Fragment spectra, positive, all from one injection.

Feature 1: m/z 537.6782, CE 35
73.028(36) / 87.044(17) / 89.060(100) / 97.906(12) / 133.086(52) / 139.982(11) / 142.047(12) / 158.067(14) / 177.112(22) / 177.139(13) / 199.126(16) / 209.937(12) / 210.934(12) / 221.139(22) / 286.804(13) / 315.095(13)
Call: Low-mass fragments fit 89.060 C4H9O2+, 87.044 C4H7O2+, 73.028 C3H5O2+. Possible markers: 89.060 (polyethylene glycol unit). The spectrum may be mixed. Eluted at 72 s.

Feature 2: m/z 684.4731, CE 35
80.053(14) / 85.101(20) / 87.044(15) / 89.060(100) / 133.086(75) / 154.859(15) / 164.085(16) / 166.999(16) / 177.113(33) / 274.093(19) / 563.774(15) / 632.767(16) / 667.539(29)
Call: Low-mass fragments fit 89.060 C4H9O2+, 87.044 C4H7O2+, 85.101 C6H13+. Possible markers: 89.060 (polyethylene glycol unit). The spectrum may be mixed. Eluted at 69 s.

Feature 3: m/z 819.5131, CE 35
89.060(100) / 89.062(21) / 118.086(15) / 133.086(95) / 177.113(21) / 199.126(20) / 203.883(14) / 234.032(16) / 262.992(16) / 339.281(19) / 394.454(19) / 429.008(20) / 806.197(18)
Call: Low-mass fragments fit 118.086 C5H12NO2+, 89.060 C4H9O2+. Possible markers: 89.060 (polyethylene glycol unit). The spectrum may be mixed. Eluted at 78 s.

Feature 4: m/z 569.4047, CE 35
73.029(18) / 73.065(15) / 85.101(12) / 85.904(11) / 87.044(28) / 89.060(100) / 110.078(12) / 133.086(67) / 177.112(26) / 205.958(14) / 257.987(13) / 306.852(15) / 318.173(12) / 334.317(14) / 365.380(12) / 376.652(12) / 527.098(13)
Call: Best ion formula, uncertain: C32H57O8+. Eluted at 64 s.
Peaks: 87.044: C4H7O2+; 85.101: C6H13+; 73.065: C4H9O+; 73.029: C3H5O2+
Chance of each structure for C32H56O8 [M+H]+: CC(CCC(=O)OCCOCCOCCOCCO)C1CCC2C3CC(O)C4CC(O)CCC4(C)C3CCC12C 0.07; CC(CCC(=O)OCCOCCOCCOCCO)C1CCC2C3C(O)CC4CC(O)CCC4(C)C3CCC12C 0.04; other 0.89

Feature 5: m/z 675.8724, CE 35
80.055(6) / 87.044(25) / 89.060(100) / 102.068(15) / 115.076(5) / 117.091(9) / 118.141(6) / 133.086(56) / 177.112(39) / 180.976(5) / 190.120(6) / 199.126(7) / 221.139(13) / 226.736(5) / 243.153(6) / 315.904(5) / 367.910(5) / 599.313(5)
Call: Low-mass fragments fit 117.091 C6H13O2+, 115.076 C6H11O2+, 89.060 C4H9O2+, 87.044 C4H7O2+. Possible markers: 89.060 (polyethylene glycol unit). The spectrum may be mixed. Eluted at 79 s.

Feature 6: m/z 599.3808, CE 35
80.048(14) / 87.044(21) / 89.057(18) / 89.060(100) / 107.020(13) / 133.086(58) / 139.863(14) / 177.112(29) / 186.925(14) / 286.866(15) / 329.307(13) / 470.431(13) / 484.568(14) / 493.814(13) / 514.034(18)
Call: Low-mass fragments fit 89.060 C4H9O2+, 87.044 C4H7O2+. Possible markers: 89.060 (polyethylene glycol unit). The spectrum may be mixed. Eluted at 60 s.

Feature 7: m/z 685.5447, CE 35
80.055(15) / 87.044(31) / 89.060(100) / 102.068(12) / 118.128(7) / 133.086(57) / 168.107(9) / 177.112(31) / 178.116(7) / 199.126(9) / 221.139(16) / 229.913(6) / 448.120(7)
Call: Low-mass fragments fit 89.060 C4H9O2+, 87.044 C4H7O2+. Possible markers: 89.060 (polyethylene glycol unit). The spectrum may be mixed. Eluted at 78 s.

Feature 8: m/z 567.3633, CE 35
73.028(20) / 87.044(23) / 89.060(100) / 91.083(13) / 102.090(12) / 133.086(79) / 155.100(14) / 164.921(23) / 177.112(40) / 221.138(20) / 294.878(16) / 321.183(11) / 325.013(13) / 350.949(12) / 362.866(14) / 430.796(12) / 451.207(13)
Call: Low-mass fragments fit 89.060 C4H9O2+, 87.044 C4H7O2+, 73.028 C3H5O2+. Possible markers: 89.060 (polyethylene glycol unit). The spectrum may be mixed. Eluted at 69 s.

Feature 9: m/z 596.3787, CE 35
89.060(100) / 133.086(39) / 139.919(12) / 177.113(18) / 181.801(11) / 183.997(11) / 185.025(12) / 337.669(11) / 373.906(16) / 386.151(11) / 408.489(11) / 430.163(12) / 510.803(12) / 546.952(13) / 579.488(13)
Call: Best ion formula, uncertain: C32H54NO9+. This spectrum alone may not be enough to confirm it. The spectrum may be mixed. Eluted at 71 s.

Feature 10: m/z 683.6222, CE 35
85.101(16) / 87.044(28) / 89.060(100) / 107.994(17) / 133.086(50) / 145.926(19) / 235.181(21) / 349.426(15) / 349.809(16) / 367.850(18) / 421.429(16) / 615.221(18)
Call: Low-mass fragments fit 89.060 C4H9O2+, 87.044 C4H7O2+, 85.101 C6H13+. Possible markers: 89.060 (polyethylene glycol unit). Eluted at 71 s.

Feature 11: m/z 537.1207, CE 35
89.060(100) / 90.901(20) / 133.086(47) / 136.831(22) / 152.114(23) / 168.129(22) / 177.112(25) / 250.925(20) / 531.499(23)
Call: Low-mass fragments fit 89.060 C4H9O2+. Possible markers: 89.060 (polyethylene glycol unit). Eluted at 72 s.

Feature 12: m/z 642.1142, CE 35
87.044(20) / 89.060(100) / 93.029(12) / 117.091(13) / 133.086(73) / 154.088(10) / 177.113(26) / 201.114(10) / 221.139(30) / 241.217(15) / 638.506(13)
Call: Low-mass fragments fit 117.091 C6H13O2+, 89.060 C4H9O2+, 87.044 C4H7O2+. Possible markers: 89.060 (polyethylene glycol unit). Eluted at 76 s.

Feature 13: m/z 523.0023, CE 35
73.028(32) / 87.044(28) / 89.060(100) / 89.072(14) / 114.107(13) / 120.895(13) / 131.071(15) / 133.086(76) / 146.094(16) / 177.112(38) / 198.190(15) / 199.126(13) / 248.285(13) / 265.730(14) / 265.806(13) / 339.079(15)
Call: Low-mass fragments fit 131.071 C6H11O3+, 89.072 C3H9N2O+, 89.060 C4H9O2+, 87.044 C4H7O2+, 73.028 C3H5O2+. Possible markers: 89.060 (polyethylene glycol unit). Eluted at 71 s.

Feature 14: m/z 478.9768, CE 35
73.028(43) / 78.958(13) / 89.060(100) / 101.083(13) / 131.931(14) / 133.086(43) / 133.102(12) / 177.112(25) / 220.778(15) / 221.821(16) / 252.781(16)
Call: Low-mass fragments fit 89.060 C4H9O2+, 73.028 C3H5O2+. Possible markers: 89.060 (polyethylene glycol unit). Eluted at 73 s.

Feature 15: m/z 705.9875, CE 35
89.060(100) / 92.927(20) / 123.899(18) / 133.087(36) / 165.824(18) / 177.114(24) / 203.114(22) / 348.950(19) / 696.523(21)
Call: Low-mass fragments fit 89.060 C4H9O2+. Possible markers: 89.060 (polyethylene glycol unit). Eluted at 71 s.

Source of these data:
Organism or sample type: Homo sapiens
Instrument: Obitrap ID-X Tribrid
Sample: time: 2-10 days (fresh, pre-placement); method: reversed-phase C18, positive ESI, lipidomics; clinical group: deceased body donor; material: tibial bone; decomposition stage: Fresh
Data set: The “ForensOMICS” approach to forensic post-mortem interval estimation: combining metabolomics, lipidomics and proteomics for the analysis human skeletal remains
